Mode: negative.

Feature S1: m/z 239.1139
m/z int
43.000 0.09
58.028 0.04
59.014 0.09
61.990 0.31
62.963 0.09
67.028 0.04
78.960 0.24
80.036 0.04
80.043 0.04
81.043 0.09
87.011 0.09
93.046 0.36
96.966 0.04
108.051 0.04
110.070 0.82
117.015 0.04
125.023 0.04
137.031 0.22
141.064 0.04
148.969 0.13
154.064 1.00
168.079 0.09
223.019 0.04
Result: The ion is C10H15N4O3-. RT 419 s.

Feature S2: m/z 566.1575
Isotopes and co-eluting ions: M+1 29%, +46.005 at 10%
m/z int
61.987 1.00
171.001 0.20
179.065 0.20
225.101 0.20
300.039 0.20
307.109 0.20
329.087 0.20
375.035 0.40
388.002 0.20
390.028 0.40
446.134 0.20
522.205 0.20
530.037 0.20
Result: No formula scored well. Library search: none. RT 418 s.

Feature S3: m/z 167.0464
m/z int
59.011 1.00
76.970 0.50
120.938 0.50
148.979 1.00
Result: The ion is C5H12O4P-. Possibly formed in the source. Much of the strong signal is not assigned to this ion. RT 426 s.

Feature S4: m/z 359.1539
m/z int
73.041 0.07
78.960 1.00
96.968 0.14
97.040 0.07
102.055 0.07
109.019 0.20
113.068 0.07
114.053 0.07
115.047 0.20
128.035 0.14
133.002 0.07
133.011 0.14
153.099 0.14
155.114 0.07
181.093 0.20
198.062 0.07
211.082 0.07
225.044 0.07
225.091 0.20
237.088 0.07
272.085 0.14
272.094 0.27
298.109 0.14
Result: Low-mass fragments fit 102.055 C4H8NO2-, 73.041 C2H5N2O-. No formula scored well. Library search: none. The spectrum may be mixed. RT 426 s.

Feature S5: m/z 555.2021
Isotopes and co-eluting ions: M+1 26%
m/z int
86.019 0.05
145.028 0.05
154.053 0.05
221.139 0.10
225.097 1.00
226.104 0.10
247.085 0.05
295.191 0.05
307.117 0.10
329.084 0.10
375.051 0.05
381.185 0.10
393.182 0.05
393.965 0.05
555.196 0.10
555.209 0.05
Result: Candidate ion formulas, none certain: C21H35N2O15-, score 0.14. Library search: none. RT 419 s.

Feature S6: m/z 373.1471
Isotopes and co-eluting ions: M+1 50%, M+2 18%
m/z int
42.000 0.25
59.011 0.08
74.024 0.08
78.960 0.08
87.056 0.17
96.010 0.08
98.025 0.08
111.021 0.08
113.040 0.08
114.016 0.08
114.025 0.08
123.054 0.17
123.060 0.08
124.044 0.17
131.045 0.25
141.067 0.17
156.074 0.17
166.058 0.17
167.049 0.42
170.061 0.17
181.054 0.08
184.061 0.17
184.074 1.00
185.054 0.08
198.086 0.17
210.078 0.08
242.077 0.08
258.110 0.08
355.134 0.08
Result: Low-mass fragments fit 113.040 C9H5-, 98.025 C4H4NO2-, 96.010 C4H2NO2-, 87.056 C3H7N2O-, 74.024 C2H4NO2-. No formula scored well. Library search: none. RT 425 s.

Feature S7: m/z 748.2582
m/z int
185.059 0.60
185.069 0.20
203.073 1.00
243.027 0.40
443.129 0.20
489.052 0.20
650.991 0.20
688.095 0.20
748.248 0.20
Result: Candidate ion formulas, none certain: C32H47NO17P-, score 0.21. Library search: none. The spectrum may be mixed. RT 428 s.

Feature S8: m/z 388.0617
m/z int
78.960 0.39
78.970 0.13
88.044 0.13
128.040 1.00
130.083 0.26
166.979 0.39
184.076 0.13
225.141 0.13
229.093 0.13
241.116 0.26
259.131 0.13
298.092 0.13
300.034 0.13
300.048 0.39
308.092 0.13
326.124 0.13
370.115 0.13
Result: Candidate ion formulas, none certain: C16H20Cl2N3O2S-, score 0.14. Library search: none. The spectrum may be mixed. RT 433 s.

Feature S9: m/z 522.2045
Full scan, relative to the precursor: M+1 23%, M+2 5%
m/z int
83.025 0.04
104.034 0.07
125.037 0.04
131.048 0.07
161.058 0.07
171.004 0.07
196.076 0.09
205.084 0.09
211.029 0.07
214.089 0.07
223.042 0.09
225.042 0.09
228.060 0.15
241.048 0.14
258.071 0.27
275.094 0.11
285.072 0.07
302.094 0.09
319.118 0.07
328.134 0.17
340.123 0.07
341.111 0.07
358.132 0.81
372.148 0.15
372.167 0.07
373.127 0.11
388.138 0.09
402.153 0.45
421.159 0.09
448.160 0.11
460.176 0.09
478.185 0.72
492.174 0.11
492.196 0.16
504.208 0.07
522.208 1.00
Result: Mass differences fit CH2O to 492.196. Low-mass fragments fit 104.034 C3H6NO3-, 83.025 C3H3N2O-. No formula scored well. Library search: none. RT 426 s.

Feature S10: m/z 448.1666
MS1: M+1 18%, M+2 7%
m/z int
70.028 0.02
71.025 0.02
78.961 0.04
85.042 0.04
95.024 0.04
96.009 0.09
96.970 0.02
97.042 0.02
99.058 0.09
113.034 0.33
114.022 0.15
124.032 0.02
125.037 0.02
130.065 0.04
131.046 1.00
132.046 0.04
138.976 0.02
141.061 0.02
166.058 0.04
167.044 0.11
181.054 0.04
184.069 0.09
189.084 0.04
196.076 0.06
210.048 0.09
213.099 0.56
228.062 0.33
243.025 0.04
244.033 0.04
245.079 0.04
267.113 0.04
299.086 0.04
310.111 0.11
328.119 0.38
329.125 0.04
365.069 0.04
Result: Likely formula C16H27N5O10 ([M-H]-, ion C16H26N5O10-). A better scan would help confirm this. RT 432 s.
Peaks: m/z 85.042 C3H5N2O- | m/z 95.024 C4H3N2O- | m/z 96.009 C4H2NO2- | m/z 99.058 C4H7N2O- | m/z 130.065 C9H8N- | m/z 131.046 C4H7N2O3- | m/z 132.046 C8H6NO- | m/z 196.076 C13H10NO- | m/z 228.062 C8H10N3O5- | m/z 243.025 C8H7N2O7- | m/z 244.033 C6H6N5O6- | m/z 245.079 C9H13N2O6-

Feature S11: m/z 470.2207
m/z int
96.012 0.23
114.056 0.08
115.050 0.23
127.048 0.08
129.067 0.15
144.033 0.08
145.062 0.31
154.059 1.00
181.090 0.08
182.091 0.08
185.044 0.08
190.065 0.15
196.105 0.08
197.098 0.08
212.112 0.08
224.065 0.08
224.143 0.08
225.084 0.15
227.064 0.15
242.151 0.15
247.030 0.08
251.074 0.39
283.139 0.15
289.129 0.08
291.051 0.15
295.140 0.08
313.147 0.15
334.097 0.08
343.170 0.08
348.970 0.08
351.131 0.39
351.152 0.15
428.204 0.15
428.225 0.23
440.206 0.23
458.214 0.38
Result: Low-mass fragments fit 115.050 C4H7N2O2-, 114.056 C5H8NO2-. No formula scored well. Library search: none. RT 421 s.

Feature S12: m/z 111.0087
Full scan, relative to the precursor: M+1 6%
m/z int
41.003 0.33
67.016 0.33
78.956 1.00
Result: Likely formula C5H4O3 ([M-H]-, ion C5H3O3-). Much of the strong signal is not assigned to this ion. RT 426 s.

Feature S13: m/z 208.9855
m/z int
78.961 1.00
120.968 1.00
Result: Ion formula probably C5H6O7P-. Another ion of the same compound would help confirm this. Much of the strong signal is not assigned to this ion. The spectrum may be mixed. RT 419 s.

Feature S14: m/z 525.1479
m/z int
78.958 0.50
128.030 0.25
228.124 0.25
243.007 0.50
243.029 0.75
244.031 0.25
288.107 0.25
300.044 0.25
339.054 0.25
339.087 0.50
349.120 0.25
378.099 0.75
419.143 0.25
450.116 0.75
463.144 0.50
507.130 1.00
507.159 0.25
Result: Mass differences fit C2H5NO2 to 450.116. No formula scored well. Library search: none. The spectrum may be mixed. RT 433 s.

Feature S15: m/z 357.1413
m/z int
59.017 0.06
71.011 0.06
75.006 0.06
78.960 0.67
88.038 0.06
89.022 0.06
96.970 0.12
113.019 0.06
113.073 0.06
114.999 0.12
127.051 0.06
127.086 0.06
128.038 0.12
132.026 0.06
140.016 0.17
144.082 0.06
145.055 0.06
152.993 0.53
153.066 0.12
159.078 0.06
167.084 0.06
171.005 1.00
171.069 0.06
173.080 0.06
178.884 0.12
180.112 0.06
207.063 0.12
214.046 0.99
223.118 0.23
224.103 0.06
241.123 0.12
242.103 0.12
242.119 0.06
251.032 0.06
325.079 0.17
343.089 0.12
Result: Low-mass fragments fit 144.082 C10H10N-, 113.073 C5H9N2O-. No formula scored well. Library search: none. RT 432 s.

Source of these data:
Species: Homo sapiens
Mass spectrometer: ABI Sciex 6600 TripleTOF
Strain: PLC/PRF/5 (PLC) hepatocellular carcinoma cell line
Genotype: wild type
Material: Cultured cells
Sample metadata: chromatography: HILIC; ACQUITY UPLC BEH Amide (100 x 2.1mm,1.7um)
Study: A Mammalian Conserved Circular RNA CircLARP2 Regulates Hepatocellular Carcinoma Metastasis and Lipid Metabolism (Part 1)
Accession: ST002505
